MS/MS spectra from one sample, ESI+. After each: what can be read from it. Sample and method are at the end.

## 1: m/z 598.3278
ion 84.0455: 7.10
ion 86.0968: 37.01 <C5H12N+>
ion 110.0696: 8.84
ion 120.0800: 24.35 <C8H10N+>
ion 130.0485: 8.15 <C5H8NO3+>
ion 136.0755: 21.58 <C8H10NO+>
ion 147.0728: 10.31
ion 155.0971: 5.72
ion 159.0735: 10.22 <C4H12N2NaO3+>
ion 171.1100: 7.97 <C6H16N2NaO2+>
ion 183.1476: 5.63 <C10H19N2O+>
ion 198.0857: 5.89 <C8H12N3O3+>
ion 201.1226: 10.92
ion 211.1405: 6.07
ion 215.1360: 11.09 <C8H20N2NaO3+>
ion 226.1145: 7.54
ion 229.1153: 8.49
ion 235.1169: 17.93
ion 249.1582: 24.08 <C14H21N2O2+>
ion 258.1111: 5.55 <C15H16NO3+>
ion 277.1521: 18.90
ion 282.1827: 6.32
ion 326.1763: 11.44
ion 355.1627: 9.27
ion 366.1817: 12.22
ion 372.1926: 11.09
ion 379.2270: 5.80
ion 390.2342: 6.07
ion 413.2009: 5.80 <C21H30N2NaO5+>
ion 417.2092: 6.41
ion 484.2921: 6.50 <C26H38N5O4+>
ion 595.3228: 7.62
ion 595.6577: 11.96
ion 596.2900: 5.72
ion 596.3352: 7.62
ion 598.3281: 100.00 <C28H45N7NaO6+ (precursor)>
Call: Best ion formula, uncertain: C28H45N7NaO6+. Another ion of the same compound would help confirm this. Estimated probability 0.68. Observed at 2.9 min.

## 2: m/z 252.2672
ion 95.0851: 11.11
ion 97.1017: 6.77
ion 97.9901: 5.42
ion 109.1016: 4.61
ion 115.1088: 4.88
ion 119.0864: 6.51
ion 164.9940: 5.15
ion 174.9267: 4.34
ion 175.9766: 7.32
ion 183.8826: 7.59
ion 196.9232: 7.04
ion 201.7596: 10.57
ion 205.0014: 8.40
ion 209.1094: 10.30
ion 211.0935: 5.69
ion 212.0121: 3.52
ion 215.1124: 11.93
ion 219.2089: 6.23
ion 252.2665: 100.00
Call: Best ion formula, uncertain: C17H34N+. May be an in-source fragment. Observed at 6.9 min.

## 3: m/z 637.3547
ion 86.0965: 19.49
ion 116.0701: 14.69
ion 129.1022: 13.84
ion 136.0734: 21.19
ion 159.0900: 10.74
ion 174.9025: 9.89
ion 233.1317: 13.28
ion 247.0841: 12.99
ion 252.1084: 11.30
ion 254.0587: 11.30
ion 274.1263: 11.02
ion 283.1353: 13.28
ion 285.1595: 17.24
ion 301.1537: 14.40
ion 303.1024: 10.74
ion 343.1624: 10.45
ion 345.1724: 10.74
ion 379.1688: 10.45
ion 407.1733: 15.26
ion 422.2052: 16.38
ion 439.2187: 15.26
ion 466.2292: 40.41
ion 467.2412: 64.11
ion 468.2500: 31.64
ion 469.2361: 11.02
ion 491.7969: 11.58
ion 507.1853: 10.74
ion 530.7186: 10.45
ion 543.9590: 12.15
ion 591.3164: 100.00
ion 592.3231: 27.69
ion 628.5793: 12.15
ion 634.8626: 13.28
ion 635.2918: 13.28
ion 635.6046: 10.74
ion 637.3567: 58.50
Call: Low-mass fragments fit 129.1022 C6H13N2O+, 116.0701 C5H10NO2+, 86.0965 C5H12N+. Often a marker: 86.0965 (leucine or isoleucine immonium); isomers are possible. No confident formula. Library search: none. Observed at 4.2 min.

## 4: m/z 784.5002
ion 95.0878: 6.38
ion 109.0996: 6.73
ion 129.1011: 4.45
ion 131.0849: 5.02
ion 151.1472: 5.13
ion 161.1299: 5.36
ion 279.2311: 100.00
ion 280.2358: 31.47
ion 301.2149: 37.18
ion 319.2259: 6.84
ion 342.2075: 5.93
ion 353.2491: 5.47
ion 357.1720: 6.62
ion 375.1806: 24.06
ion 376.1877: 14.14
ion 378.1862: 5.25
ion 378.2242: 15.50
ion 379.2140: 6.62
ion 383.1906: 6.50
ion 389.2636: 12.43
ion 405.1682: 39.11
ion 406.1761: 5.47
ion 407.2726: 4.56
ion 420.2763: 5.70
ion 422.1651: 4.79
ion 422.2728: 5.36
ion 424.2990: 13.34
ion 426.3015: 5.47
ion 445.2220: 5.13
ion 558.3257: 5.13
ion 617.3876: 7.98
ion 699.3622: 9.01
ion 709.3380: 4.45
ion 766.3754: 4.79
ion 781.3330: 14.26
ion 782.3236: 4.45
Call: Low-mass fragments fit 151.1472 C11H19+, 131.0849 C10H11+. No confident formula. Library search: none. Observed at 5.6 min.

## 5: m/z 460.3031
ion 93.0704: 5.33 <C7H9+>
ion 95.0846: 28.49 <C7H11+>
ion 101.0604: 5.33
ion 109.0991: 8.12
ion 119.0800: 4.79
ion 121.0990: 10.12
ion 123.1166: 8.92 <C9H15+>
ion 135.1166: 4.79 <C10H15+>
ion 137.1351: 5.46
ion 145.1001: 4.39 <C11H13+>
ion 173.1309: 7.99 <C13H17+>
ion 181.1222: 5.33 <C11H17O2+>
ion 182.0786: 6.12
ion 188.1534: 4.26
ion 195.1389: 5.59
ion 205.1572: 5.73 <C14H21O+>
ion 209.1413: 7.46
ion 223.1668: 5.33 <C14H23O2+>
ion 243.2082: 4.93 <C18H27+>
ion 271.1129: 6.26
ion 279.2312: 100.00 <C18H31O2+>
ion 280.2325: 25.02
ion 311.2108: 4.26
ion 355.2596: 5.06 <C24H35O2+>
ion 357.2231: 4.53
ion 357.2740: 14.65
ion 377.2610: 5.06
ion 397.3481: 6.79
ion 405.2031: 4.79
ion 413.2282: 5.46
ion 419.0561: 4.79
ion 431.2439: 8.65
ion 442.2712: 4.53
ion 445.2695: 4.93
ion 449.2645: 4.53
ion 460.3060: 27.17 <C27H42NO5+ (precursor)>
Call: Best ion formula, uncertain: C27H42NO5+. Estimated probability 0.57. Observed at 6.7 min.
Chance of each structure for C27H38O5 [M+NH4]+: CC(=O)OC1OC(=O)C=C1C1CC=C(CCC2(C)C(C)CCC3(C)C(C)=CCCC32)CO1 0.14; not listed 0.86

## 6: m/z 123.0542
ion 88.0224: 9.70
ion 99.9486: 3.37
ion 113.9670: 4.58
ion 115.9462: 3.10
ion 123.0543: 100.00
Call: Best ion formula, uncertain: C6H7N2O+. This scan alone may not settle the call. Observed at 8.1 min.

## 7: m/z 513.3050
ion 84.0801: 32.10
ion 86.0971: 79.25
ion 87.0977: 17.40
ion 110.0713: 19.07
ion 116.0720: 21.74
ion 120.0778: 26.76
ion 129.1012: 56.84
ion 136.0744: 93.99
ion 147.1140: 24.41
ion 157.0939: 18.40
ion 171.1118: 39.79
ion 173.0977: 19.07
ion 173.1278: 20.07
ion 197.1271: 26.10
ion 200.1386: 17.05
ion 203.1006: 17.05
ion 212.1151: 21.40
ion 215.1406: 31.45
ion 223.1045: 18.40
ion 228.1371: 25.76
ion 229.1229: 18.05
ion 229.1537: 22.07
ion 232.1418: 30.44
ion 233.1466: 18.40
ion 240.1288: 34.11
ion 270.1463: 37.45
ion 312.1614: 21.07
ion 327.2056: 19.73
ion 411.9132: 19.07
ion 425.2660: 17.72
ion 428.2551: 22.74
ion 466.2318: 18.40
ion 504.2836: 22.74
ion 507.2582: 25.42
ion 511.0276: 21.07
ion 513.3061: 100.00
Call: Low-mass fragments fit 86.0971 C5H12N+, 84.0801 C5H10N+. Often a marker: 86.0971 (leucine or isoleucine immonium), 84.0801 (lysine or pipecolate immonium); isomers are possible. No confident formula. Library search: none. Observed at 2.7 min.

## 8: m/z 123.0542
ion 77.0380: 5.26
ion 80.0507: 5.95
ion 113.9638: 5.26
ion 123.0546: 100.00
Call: Composition C6H7N2O+; not identified further. This scan alone may not settle the call. Observed at 5.1 min.

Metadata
Sample origin: Mus musculus
Instrument: maXis
Study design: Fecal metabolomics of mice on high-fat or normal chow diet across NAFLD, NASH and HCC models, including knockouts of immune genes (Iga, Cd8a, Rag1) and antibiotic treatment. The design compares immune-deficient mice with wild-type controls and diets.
Treatment: high-fat diet
Time: 6 months
Antibiotics: none
Material: feces
Extract: ethanol-water (9:1)
Strain: C57Bl/6
Health: NASH, obesity
Genotype: wild type
Method: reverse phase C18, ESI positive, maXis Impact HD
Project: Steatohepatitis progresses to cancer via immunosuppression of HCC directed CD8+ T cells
